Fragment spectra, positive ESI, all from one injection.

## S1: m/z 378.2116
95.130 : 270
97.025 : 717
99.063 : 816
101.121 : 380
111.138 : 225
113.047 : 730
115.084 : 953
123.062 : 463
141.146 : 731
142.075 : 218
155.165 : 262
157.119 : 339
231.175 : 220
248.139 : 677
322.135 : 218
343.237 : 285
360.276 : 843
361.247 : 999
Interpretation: Best ion formula, uncertain: C17H32NO8+. A better scan would help confirm this. Much of the strong signal is not assigned to this ion. Retention 4.2 min.

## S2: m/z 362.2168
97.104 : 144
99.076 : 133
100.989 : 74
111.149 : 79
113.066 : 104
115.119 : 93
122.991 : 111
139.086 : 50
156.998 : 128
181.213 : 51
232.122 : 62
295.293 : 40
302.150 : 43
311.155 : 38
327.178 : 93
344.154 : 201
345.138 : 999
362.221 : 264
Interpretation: Best ion formula, uncertain: C17H32NO7+. A better scan would help confirm this. Much of the strong signal is not assigned to this ion. Retention 4.2 min.

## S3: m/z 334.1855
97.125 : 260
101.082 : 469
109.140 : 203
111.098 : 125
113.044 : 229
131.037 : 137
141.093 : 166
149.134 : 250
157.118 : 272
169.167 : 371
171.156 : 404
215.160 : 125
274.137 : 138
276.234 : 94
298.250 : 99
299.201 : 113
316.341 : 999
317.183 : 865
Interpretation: Best ion formula, uncertain: C15H28NO7+. A better scan would help confirm this. Retention 4.2 min.

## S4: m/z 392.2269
95.085 : 236 (C7H11+)
97.064 : 749 (C6H9O+)
99.044 : 999 (C5H7O2+)
101.059 : 383 (C5H9O2+)
109.064 : 171 (C7H9O+)
109.101 : 182 (C8H13+)
111.080 : 165 (C7H11O+)
113.060 : 442 (C6H9O2+)
115.075 : 342 (C6H11O2+)
123.080 : 345 (C8H11O+)
125.095 : 133 (C8H13O+)
131.070 : 213 (C6H11O3+)
141.091 : 190 (C8H13O2+)
149.024 : 148 (C8H5O3+)
157.086 : 159 (C8H13O3+)
164.107 : 157 (C10H14NO+)
256.977 : 131
374.269 : 233
Interpretation: Best ion formula, uncertain: C18H34NO8+. Retention 4.2 min.

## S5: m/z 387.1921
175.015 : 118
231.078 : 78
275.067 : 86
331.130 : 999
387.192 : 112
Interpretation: Neutral losses: C4H8 to 331.130. Ranked ion formulas (unconfirmed): C19H32O6P+, score 0.52. If C19H32O6P+: assigned ions: 331.130 C15H24O6P+, 275.067 C11H16O6P+, 231.078 C10H16O4P+, 175.015 C6H8O4P+. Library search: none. Retention 4.3 min.

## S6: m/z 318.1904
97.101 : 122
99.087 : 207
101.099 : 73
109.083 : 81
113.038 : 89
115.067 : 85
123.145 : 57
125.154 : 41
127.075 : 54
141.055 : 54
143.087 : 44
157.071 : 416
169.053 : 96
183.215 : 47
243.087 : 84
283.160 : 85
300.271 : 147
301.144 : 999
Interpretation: Ion formula C15H28NO6+; adduct and structure open. A better scan would help confirm this. Much of the strong signal is not assigned to this ion. Retention 4.3 min.

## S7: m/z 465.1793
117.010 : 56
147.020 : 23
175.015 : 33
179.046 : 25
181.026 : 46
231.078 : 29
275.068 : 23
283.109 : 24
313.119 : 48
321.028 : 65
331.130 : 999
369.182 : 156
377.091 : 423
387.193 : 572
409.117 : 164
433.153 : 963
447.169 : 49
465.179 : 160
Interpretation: Neutral losses: CH4O to 433.153, C4H8 to 409.117. Ranked ion formulas (unconfirmed): C20H35O8P2+, score 0.44. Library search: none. Retention 4.3 min.

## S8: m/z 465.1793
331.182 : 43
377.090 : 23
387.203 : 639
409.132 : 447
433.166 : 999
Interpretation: Ranked ion formulas (unconfirmed): C21H29N4O6S+, score 0.18. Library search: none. Retention 4.3 min.

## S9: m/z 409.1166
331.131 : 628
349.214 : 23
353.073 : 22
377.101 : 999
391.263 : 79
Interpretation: Likely metal adduct ion. A better scan would help confirm this. Retention 4.4 min.

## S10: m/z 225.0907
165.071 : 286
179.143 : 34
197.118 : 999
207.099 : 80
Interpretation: Ion formula C15H13O2+; adduct and structure open. A better scan would help confirm this. Much of the strong signal is not assigned to this ion. Retention 4.4 min.

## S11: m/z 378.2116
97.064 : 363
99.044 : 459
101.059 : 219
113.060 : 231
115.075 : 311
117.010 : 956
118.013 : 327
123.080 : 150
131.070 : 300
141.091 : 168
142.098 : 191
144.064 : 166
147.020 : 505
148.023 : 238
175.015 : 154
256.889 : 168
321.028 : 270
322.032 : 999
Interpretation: Best ion formula, uncertain: C17H32NO8+. A better scan would help confirm this. Retention 4.4 min.

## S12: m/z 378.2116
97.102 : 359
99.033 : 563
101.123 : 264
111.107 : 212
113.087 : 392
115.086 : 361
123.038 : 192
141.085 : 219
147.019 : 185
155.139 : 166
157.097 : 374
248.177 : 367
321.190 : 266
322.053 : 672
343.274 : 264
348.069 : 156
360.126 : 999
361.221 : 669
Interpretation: Best ion formula, uncertain: C17H32NO8+. A better scan would help confirm this. Retention 4.4 min.

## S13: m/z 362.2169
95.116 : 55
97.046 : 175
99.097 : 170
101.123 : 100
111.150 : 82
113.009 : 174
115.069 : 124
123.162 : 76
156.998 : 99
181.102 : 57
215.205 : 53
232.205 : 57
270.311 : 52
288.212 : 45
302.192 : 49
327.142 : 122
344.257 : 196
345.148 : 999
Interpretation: Best ion formula, uncertain: C17H32NO7+. A better scan would help confirm this. Much of the strong signal is not assigned to this ion. Retention 4.4 min.

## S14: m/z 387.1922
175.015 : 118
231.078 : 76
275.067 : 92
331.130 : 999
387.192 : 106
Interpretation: Neutral losses: C4H8 to 331.130. Ranked ion formulas (unconfirmed): C19H32O6P+, score 0.48. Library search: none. Retention 4.4 min.

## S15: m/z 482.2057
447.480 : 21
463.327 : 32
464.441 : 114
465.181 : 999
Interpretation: Ranked ion formulas (unconfirmed): C29H28N3O4+, score 0.85; C24H33N3NaO4S+, score 0.09. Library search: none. Retention 4.5 min.

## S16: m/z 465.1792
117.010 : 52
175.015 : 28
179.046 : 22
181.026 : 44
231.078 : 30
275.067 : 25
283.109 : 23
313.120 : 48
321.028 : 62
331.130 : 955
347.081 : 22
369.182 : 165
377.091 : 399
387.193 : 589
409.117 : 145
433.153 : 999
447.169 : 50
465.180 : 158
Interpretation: Neutral losses: CH4O to 433.153, C4H8 to 409.117. Ranked ion formulas (unconfirmed): C20H35O8P2+, score 0.57. If right, neutral C20H34O8P2, [M+H]+. If C20H35O8P2+: main product ions: 447.169 C20H33O7P2+, 433.153 C19H31O7P2+, 409.117 C16H27O8P2+, 377.091 C15H23O7P2+, 369.182 C19H30O5P+, 321.028 C11H15O7P2+, 313.120 C15H22O5P+, 181.026 C5H10O5P+. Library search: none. Retention 4.5 min.

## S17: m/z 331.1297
101.059 : 55 (C5H9O2+)
175.015 : 641 (C6H8O4P+)
181.026 : 18
227.047 : 57 (C10H12O4P+)
231.078 : 200 (C10H16O4P+)
275.068 : 198 (C11H16O6P+ loss of C4H8)
331.130 : 999 (C15H24O6P+ precursor)
Interpretation: Best ion formula, uncertain: C15H24O6P+. Retention 4.5 min.
Candidates for C15H23O6P [M+H]+, with the chance of each: CCCCOP(=O)(OCC1(CO)COC1)Oc1ccccc1 (in silico), p=15% | not listed, p=85%

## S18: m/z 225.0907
105.033 : 59 (C7H5O+)
165.070 : 218 (C13H9+ loss of C2H4O2)
197.096 : 999 (C14H13O+ loss of CO)
225.091 : 572 (C15H13O2+ precursor)
Interpretation: [M+H-H2O]+ of C15H14O3; best candidate, uncertain: methyl 2-hydroxy-2,2-diphenylacetate, COC(=O)C(O)(c1ccccc1)c1ccccc1. Retention 4.5 min.
Candidates for C15H14O3 [M+H-H2O]+, with the chance of each: methyl 2-hydroxy-2,2-diphenylacetate, COC(=O)C(O)(c1ccccc1)c1ccccc1, p=69% | not listed, p=31%

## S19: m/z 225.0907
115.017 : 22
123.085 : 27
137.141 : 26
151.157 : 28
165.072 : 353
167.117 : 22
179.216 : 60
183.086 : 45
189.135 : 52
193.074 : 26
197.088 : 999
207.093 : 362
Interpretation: Ion formula C15H13O2+; adduct and structure open. A better scan would help confirm this. Much of the strong signal is not assigned to this ion. Retention 4.5 min.

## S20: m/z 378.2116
95.086 : 147 (C7H11+)
97.065 : 649 (C6H9O+)
99.044 : 893 (C5H7O2+)
101.059 : 440 (C5H9O2+)
113.059 : 294 (C6H9O2+)
115.075 : 351 (C6H11O2+)
117.010 : 999
118.013 : 224
123.081 : 253 (C8H11O+)
131.071 : 296 (C6H11O3+)
137.096 : 205 (C9H13O+)
141.090 : 446 (C8H13O2+)
142.098 : 329
147.020 : 532
148.025 : 196
175.016 : 165
321.027 : 208
322.032 : 881
Interpretation: Best ion formula, uncertain: C17H32NO8+. A better scan would help confirm this. Retention 4.5 min.

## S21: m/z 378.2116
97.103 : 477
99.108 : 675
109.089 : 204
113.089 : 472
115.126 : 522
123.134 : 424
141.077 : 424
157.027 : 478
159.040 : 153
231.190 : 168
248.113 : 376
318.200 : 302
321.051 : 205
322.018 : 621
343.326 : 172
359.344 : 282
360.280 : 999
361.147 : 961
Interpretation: Best ion formula, uncertain: C17H32NO8+. A better scan would help confirm this. Much of the strong signal is not assigned to this ion. Retention 4.5 min.

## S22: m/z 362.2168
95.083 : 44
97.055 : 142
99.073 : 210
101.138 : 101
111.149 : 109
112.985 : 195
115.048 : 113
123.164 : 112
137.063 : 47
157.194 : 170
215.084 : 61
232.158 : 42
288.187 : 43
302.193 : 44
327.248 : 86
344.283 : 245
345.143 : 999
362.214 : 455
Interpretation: Best ion formula, uncertain: C17H32NO7+. A better scan would help confirm this. Much of the strong signal is not assigned to this ion. Retention 4.6 min.

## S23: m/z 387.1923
175.015 : 117
231.078 : 74
275.067 : 85
331.130 : 999 (C18H15N6O+ loss of C4H8)
387.193 : 110 (C22H23N6O+ precursor)
Interpretation: Best ion formula, uncertain: C22H23N6O+. May be an in-source fragment. Retention 4.6 min.

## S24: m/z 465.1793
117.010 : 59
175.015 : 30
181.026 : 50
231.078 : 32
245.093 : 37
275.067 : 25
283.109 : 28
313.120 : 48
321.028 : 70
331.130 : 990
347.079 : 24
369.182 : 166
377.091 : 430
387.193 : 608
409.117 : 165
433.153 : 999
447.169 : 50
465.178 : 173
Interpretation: Neutral losses: CH4O to 433.153, C4H8 to 409.117. Ranked ion formulas (unconfirmed): C20H35O8P2+, score 0.43. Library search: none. Retention 4.6 min.

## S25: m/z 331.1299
101.059 : 61 (C5H9O2+)
175.015 : 628 (C6H8O4P+)
181.026 : 18
227.047 : 57 (C10H12O4P+)
231.078 : 200 (C10H16O4P+)
275.068 : 189 (C11H16O6P+ loss of C4H8)
331.130 : 999 (C15H24O6P+ precursor)
Interpretation: Best ion formula, uncertain: C15H24O6P+. Retention 4.6 min.
Candidates for C15H23O6P [M+H]+, with the chance of each: CCCCOP(=O)(OCC1(CO)COC1)Oc1ccccc1 (in silico), p=15% | not listed, p=85%

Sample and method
Source: Homo sapiens
Acquired on: LTQ Velos ETD
Study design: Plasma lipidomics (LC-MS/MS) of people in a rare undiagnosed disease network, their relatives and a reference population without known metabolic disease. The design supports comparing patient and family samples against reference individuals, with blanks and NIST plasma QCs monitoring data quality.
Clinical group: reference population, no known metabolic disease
Material: blood plasma
Method: LC-MS/MS lipidomics positive mode
Study: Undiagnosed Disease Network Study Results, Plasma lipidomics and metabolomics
